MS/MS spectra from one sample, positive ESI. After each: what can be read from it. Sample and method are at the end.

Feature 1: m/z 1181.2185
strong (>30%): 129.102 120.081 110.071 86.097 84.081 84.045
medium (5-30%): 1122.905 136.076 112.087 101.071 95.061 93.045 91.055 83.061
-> Fragments with one fitting formula: 136.076 C8H10NO+, 120.081 C8H10N+, 112.087 C5H10N3+, 110.071 C5H8N3+, 101.071 C4H9N2O+, 95.061 C5H7N2+, 93.045 C5H5N2+, 91.055 C7H7+, 86.097 C5H12N+, 84.081 C5H10N+, 84.045 C4H6NO+, 83.061 C4H7N2+. Retention time: 367 s.

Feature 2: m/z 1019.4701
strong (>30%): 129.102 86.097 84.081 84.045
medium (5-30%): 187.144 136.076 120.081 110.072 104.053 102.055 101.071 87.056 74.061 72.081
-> Fragments with one fitting formula: 120.081 C8H10N+, 110.072 C5H8N3+, 102.055 C4H8NO2+, 101.071 C4H9N2O+, 87.056 C3H7N2O+, 86.097 C5H12N+, 84.081 C5H10N+, 84.045 C4H6NO+, 74.061 C3H8NO+, 72.081 C4H10N+. Retention time: 371 s.

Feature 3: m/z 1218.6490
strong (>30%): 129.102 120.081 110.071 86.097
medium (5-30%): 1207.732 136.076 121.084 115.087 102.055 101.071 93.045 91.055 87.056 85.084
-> Fragments with one fitting formula: 120.081 C8H10N+, 115.087 C5H11N2O+, 110.071 C5H8N3+, 102.055 C4H8NO2+, 101.071 C4H9N2O+, 93.045 C5H5N2+, 91.055 C7H7+, 87.056 C3H7N2O+, 86.097 C5H12N+. Retention time: 367 s.

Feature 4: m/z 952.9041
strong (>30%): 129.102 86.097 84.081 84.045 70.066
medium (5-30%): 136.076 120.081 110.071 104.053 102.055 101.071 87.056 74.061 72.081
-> Fragments with one fitting formula: 120.081 C8H10N+, 110.071 C5H8N3+, 102.055 C4H8NO2+, 101.071 C4H9N2O+, 87.056 C3H7N2O+, 86.097 C5H12N+, 84.081 C5H10N+, 84.045 C4H6NO+, 74.061 C3H8NO+, 72.081 C4H10N+, 70.066 C4H8N+. Retention time: 370 s.

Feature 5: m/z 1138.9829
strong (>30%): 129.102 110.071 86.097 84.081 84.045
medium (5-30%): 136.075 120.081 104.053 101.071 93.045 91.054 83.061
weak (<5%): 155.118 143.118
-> Fragments with one fitting formula: 120.081 C8H10N+, 110.071 C5H8N3+, 101.071 C4H9N2O+, 93.045 C5H5N2+, 91.054 C7H7+, 86.097 C5H12N+, 84.081 C5H10N+, 84.045 C4H6NO+, 83.061 C4H7N2+. Retention time: 370 s.

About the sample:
Species: Mus musculus
Mass spectrometer: Q Exactive Plus
Time: 17 days after infection
Treatment: infected, carnitine
Material: oesophagus
Strain: C3H/HeJ
Method: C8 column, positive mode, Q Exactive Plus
Health: acute Chagas disease
Dataset: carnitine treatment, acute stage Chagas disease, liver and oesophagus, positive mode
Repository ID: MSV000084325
